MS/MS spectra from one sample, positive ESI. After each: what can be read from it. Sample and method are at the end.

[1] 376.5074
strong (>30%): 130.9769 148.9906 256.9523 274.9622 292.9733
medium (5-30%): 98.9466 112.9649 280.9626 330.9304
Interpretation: Reads as inorganic or metal-containing ion. (p = 0.80). Retention 0.0 min.

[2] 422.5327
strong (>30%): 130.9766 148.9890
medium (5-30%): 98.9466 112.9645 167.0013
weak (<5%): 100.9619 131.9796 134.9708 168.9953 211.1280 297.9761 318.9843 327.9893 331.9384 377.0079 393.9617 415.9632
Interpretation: Reads as inorganic or metal-containing ion. (p = 0.80). Retention 0.1 min.

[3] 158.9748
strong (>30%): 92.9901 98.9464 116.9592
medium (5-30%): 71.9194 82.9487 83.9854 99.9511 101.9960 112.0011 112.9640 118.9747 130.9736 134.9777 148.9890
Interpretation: Reads as inorganic or metal-containing ion. (p = 0.80). Retention 0.2 min.

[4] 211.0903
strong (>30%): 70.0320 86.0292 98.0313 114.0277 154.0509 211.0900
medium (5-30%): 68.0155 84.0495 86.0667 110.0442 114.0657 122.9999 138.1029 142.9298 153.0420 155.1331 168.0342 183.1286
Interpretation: Low-mass fragments fit 138.1029 C7H12N3+, 114.0657 C4H8N3O+. Retention 0.5 min.

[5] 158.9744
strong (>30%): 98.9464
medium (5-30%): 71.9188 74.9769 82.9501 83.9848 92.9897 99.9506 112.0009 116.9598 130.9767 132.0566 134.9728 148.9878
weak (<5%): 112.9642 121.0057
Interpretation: Reads as inorganic or metal-containing ion. (p = 0.80). Retention 0.6 min.

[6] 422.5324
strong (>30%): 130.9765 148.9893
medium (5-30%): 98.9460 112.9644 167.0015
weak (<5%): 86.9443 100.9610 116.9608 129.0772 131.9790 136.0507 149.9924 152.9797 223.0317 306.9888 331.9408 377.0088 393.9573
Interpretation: Reads as inorganic or metal-containing ion. (p = 0.80). Retention 0.6 min.

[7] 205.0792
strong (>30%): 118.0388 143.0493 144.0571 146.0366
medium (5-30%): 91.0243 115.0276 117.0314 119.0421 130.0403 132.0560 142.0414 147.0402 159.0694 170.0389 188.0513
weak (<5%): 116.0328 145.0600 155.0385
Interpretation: Unassigned. Retention 0.7 min.

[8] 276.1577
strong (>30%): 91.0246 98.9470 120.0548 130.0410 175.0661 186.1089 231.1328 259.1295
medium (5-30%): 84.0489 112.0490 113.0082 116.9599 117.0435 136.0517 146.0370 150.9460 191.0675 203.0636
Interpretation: Mass differences fit NH3 to 259.1295. Retention 0.8 min.

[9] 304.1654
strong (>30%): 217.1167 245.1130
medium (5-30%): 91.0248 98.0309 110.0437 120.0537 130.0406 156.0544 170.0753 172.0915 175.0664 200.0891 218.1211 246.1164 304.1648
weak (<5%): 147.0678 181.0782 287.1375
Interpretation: Probably not a sample metabolite as such: magnesium adduct ion, MgC14H29O3Cl+. (p = 0.91). Retention 1.0 min.

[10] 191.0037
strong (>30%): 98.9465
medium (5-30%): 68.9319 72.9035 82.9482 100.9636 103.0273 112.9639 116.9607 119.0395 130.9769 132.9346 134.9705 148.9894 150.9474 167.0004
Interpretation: Reads as inorganic or metal-containing ion. (p = 0.80). Retention 1.1 min.

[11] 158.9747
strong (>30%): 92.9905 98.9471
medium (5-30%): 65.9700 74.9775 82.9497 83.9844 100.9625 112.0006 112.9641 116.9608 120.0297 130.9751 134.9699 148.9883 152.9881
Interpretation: Reads as inorganic or metal-containing ion. (p = 0.80). Retention 1.1 min.

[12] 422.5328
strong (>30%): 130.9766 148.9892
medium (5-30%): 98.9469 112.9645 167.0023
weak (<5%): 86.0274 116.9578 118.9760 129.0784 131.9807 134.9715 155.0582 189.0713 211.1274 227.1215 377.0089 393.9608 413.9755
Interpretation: Reads as inorganic or metal-containing ion. (p = 0.80). Retention 1.4 min.

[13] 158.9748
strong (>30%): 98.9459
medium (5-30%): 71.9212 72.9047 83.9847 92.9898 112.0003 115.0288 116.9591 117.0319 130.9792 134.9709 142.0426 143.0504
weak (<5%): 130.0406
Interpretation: Reads as inorganic or metal-containing ion. This scan alone may not settle the call. (p = 0.78). Retention 1.6 min.

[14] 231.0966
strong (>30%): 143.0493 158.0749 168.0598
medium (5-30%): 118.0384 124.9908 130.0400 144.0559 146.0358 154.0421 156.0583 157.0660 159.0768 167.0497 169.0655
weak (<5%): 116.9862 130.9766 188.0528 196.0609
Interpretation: No annotation. Retention 1.6 min.

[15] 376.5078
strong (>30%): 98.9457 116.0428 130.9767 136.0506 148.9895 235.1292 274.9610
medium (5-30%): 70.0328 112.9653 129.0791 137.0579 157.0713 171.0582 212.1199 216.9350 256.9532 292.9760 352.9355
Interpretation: Reads as inorganic or metal-containing ion. This scan alone may not settle the call. (p = 0.78). Retention 2.0 min.

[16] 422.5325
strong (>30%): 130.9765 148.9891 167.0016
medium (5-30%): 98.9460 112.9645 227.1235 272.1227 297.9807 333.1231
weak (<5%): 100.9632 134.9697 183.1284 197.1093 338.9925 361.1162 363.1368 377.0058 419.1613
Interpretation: Reads as inorganic or metal-containing ion. (p = 0.80). Retention 2.1 min.

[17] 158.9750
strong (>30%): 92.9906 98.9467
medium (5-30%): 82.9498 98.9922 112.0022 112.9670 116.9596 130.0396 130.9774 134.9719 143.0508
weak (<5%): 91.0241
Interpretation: Reads as inorganic or metal-containing ion. (p = 0.80). Retention 2.2 min.

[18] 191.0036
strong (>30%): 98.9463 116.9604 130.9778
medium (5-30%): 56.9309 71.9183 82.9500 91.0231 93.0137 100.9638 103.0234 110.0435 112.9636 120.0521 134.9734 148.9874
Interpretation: Reads as inorganic or metal-containing ion. (p = 0.80). Retention 2.2 min.

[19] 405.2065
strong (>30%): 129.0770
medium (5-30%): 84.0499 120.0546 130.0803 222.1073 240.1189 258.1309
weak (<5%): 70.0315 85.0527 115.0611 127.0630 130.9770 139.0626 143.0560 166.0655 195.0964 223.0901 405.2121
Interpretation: Probably not a sample metabolite as such: magnesium adduct ion, MgC14H34N2O8Na+. (p = 0.58). Retention 2.2 min.

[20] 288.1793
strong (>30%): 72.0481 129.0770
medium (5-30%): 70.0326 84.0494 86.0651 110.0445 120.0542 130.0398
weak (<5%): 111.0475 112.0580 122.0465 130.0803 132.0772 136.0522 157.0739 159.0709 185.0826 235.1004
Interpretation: Probably not a sample metabolite as such: magnesium adduct ion, MgC13H28O5+. (p = 0.64). Retention 2.3 min.

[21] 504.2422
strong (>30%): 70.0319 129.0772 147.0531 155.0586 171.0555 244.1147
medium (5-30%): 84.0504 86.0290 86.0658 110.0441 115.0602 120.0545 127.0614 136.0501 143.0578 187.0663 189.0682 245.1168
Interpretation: Low-mass fragments fit 136.0501 C6H6N3O+. Retention 2.5 min.

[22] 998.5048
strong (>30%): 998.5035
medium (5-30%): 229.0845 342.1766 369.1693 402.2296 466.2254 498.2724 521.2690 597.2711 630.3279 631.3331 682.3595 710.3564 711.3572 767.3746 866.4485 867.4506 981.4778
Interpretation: Mass differences fit NH3 to 981.4778. Retention 2.8 min.

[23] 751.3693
strong (>30%): 166.0646 [C12H8N+] 169.1128 197.1103 233.1128 [C9H17N2O5+] 261.1093 [C11H13N6O2+] 263.1254 [C11H15N6O2+] 326.1614 [C17H20N5O2+] 360.1841 489.2298 [C19H33N6O9+] 490.2331 751.3690 [C38H51N6O10+ (precursor)]
medium (5-30%): 70.0319 136.0514 [C6H6N3O+] 209.0743 264.1284 342.1707 392.1754 [C26H22N3O+] 461.2343 [C18H33N6O8+]
Interpretation: Best ion formula, uncertain: C38H51N6O10+. The call may need more than this one scan. (p = 0.53). Retention 3.1 min.
Possible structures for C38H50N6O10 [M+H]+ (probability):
CC(C)C(NC(=O)C1CCCN1C(=O)C(N)Cc1ccc(O)cc1)C(=O)NC(CCC(=O)O)C(=O)N1CCCC1C(=O)NC(Cc1ccccc1)C(=O)O 0.35
not listed 0.65

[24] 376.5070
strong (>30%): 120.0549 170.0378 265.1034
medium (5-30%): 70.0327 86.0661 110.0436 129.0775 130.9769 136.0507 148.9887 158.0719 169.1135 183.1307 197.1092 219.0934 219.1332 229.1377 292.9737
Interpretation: Reads as inorganic or metal-containing ion. This scan alone may not settle the call. (p = 0.78). Retention 3.1 min.

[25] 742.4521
strong (>30%): 155.0593 183.1294 211.1267 231.1546 324.2177 441.3024 512.2831 [C22H38N7O7+] 625.3688 [C33H49N6O6+] 742.4523 [C38H60N7O8+ (precursor)]
medium (5-30%): 127.0612 [C4H7N4O+] 245.1134 [C10H17N2O5+] 284.1267 [C15H16N4O2+•] 302.1378 [C17H20NO4+] 371.2006 [C26H27O2+] 399.1961 [C27H27O3+] 442.3059 484.2867 [C21H38N7O6+] 597.3743 [C32H49N6O5+]
Interpretation: Best ion formula, uncertain: C38H60N7O8+. The call may need more than this one scan. (p = 0.51). Retention 3.5 min.
Possible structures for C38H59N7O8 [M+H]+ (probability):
CCC(C)C(NC(=O)C(NC(=O)C1CCCN1C(=O)C(Cc1ccccc1)NC(=O)C1CCCN1C(=O)CN)C(C)CC)C(=O)NC(C(=O)O)C(C)C 0.11
CCC(C)C(NC(=O)C1CCCN1C(=O)C(Cc1ccccc1)NC(=O)C1CCCN1C(=O)CN)C(=O)NC(CC(C)C)C(=O)NC(C(=O)O)C(C)C 0.06
not listed 0.83

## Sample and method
Organism listed for the study: Skin microbe isolates
Acquired on: impact HD
Medium: TSB
Extract: SPE HLB, 100% MeOH elution
Material: culture extract of skin isolate
Setting: human skin isolate
Study: Human Skin Microbiome Isolates
